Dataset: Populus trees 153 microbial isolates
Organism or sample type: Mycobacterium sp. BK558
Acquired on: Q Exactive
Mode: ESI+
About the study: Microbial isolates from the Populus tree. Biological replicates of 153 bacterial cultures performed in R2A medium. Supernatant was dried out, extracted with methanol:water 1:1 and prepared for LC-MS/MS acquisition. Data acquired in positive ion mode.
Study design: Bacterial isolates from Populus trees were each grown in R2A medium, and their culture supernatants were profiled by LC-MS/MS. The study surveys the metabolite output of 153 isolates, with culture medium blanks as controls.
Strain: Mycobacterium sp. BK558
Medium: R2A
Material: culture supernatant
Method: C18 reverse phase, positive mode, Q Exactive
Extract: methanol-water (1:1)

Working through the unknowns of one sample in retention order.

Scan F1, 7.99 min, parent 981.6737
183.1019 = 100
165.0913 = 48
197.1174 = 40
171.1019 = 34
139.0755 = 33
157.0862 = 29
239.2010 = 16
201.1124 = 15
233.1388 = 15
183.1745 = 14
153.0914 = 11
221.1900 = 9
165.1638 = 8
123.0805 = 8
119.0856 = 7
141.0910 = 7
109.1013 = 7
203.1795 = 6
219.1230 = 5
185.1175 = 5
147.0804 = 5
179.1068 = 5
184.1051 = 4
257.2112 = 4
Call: Fragments with one fitting formula: 171.1019 C9H15O3+, 165.1638 C12H21+, 165.0913 C10H13O2+, 157.0862 C8H13O3+, 153.0914 C9H13O2+, 141.0910 C8H13O2+, 123.0805 C8H11O+, 119.0856 C9H11+, 109.1013 C8H13+. Formula: undetermined. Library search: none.

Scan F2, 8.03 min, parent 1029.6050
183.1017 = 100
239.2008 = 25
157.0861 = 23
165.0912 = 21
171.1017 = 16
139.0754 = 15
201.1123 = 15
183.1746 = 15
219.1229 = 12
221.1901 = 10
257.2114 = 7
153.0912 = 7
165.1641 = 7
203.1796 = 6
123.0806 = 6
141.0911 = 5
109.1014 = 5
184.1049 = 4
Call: Fragments with one fitting formula: 171.1017 C9H15O3+, 165.1641 C12H21+, 157.0861 C8H13O3+, 141.0911 C8H13O2+, 123.0806 C8H11O+. Formula: undetermined. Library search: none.

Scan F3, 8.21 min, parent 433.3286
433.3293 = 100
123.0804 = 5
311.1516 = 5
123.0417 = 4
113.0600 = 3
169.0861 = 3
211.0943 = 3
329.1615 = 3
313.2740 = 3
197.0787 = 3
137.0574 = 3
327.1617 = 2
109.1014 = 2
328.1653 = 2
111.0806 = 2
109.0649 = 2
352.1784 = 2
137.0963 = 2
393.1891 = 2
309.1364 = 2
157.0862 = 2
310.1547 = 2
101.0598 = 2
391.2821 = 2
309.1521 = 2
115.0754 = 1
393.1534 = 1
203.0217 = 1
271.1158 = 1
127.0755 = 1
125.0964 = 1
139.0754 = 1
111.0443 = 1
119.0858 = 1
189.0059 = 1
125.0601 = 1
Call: Neutral losses: C3H6 to 391.2821. Fragments with one fitting formula: 157.0862 C8H13O3+, 137.0963 C9H13O+, 127.0755 C7H11O2+, 125.0964 C8H13O+, 125.0601 C7H9O2+, 123.0804 C8H11O+, 119.0858 C9H11+, 115.0754 C6H11O2+, 113.0600 C6H9O2+, 111.0806 C7H11O+, 111.0443 C6H7O2+, 109.1014 C8H13+, 109.0649 C7H9O+, 101.0598 C5H9O2+. Formula: undetermined. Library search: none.
